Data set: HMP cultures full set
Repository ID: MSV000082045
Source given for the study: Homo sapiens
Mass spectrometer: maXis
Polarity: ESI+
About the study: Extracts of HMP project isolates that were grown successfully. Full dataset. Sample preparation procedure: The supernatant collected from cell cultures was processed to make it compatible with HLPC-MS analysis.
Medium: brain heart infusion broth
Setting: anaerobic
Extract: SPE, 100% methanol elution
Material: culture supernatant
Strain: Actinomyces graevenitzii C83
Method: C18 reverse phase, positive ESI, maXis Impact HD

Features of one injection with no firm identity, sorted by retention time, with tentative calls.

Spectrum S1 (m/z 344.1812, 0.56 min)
116.0688 [100],
229.1178 [88] C10H17N2O4+,
201.1227 [68] C9H17N2O3+,
187.1085 [50] C8H15N2O3+,
185.1640 [37] C10H21N2O+,
227.0993 [30],
244.1265 [28] C10H18N3O4+,
230.1132 [20] C9H16N3O4+,
102.0529 [16],
127.0849 [15],
86.0953 [14] C5H12N+,
155.0788 [13],
84.0419 [13],
209.0942 [11] C13H11N3+•
Assignment: Composition C15H26N3O6+; not identified further. Likely class: Carboxylic acids and derivatives.

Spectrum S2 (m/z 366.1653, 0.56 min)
203.1022 [100],
366.1655 [39] C15H25N3NaO6+ precursor,
136.0753 [35] C8H10NO+,
233.1292 [22] C13H17N2O2+,
261.1247 [17],
204.1035 [7],
91.0540 [7] C7H7+,
119.0466 [7] C6H8NaO+,
147.0409 [6] C7H8NaO2+,
349.1441 [5],
137.0785 [4]
Assignment: Tentatively Val-Glu-Pro, CC(C)C(N)C(=O)NC(CCC(=O)O)C(=O)N1CCCC1C(=O)O or a related isomer (C15H25N3O6, [M+Na]+). Another ion of the same compound would help confirm this.

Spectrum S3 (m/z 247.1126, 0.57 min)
116.0690 [100] C5H10NO2+,
104.0513 [78] C4H10NS+,
247.1095 [43] C10H19N2O3S+ precursor,
181.0631 [21] C5H13N2O3S+,
110.0757 [18],
201.1229 [17] C9H17N2O3+,
88.0371 [12],
120.0776 [11],
187.1069 [11] C8H15N2O3+,
179.0556 [11],
147.1248 [10],
105.0538 [9],
129.0991 [9],
212.0732 [9] C10H14NO2S+
Assignment: Tentatively Methionylproline, CSCCC(N)C(=O)N1CCCC1C(=O)O or a related isomer (C10H18N2O3S, [M+H]+). Likely class: Carboxylic acids and derivatives. A better scan would help confirm this.
Chance of each structure for C10H18N2O3S [M+H]+: Methionylproline, CSCCC(N)C(=O)N1CCCC1C(=O)O (0.67); other (0.33)

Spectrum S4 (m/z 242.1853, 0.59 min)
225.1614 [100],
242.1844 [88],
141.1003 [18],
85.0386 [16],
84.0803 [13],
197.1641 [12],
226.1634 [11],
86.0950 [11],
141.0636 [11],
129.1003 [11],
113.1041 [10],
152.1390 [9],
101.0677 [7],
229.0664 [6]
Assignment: Composition C12H24N3O2+; not identified further. A better scan would help confirm this.

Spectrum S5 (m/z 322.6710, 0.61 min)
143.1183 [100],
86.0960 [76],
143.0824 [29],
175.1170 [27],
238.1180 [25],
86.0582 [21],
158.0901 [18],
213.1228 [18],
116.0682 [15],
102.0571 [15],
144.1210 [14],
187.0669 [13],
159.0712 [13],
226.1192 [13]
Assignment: Fragments with one fitting formula: 86.0960 C5H12N+. Commonly read as 86.0960 (leucine or isoleucine immonium), though other structures fit.

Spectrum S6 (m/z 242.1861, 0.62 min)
242.1866 [100] C12H24N3O2+ precursor,
225.1605 [69] C12H21N2O2+,
141.1019 [32] C7H13N2O+,
86.0966 [21] C5H12N+,
197.1635 [19] C11H21N2O+,
84.0824 [9],
113.0305 [8],
152.0575 [7],
152.1426 [7] C10H18N+,
226.1611 [6],
170.1048 [6],
112.0752 [5] C6H10NO+,
225.2229 [5],
85.0410 [5]
Assignment: Likely formula C12H23N3O2 ([M+H]+, ion C12H24N3O2+).

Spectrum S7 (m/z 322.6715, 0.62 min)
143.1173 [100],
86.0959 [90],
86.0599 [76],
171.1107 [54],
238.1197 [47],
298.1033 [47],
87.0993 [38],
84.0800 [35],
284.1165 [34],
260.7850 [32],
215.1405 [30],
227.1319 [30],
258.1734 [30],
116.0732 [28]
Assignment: Fragments with one fitting formula: 86.0959 C5H12N+, 86.0599 C4H8NO+, 84.0800 C5H10N+. Commonly read as 86.0959 (leucine or isoleucine immonium), 84.0800 (lysine or pipecolate immonium), though other structures fit.

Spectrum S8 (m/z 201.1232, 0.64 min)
86.0963 [100] C5H12N+,
201.1227 [76] C9H17N2O3+ precursor,
173.1296 [65],
183.1099 [27],
128.1080 [20],
114.0902 [16] C6H12NO+,
144.0775 [14],
128.9491 [12],
153.1043 [12],
156.1014 [10] C8H14NO2+,
140.1035 [9],
85.0406 [8] C3H5N2O+,
156.0769 [8],
184.0913 [8]
Assignment: Composition C9H17N2O3+; not identified further. A better scan would help confirm this.
Chance of each structure: Serylleucine, CC(C)CC(NC(=O)C(N)CO)C(=O)O as [M+H-H2O]+ (0.13); CC(C)CC1N=C(O)C(CO)N=C1O as [M+H]+ (0.11); other (0.76)
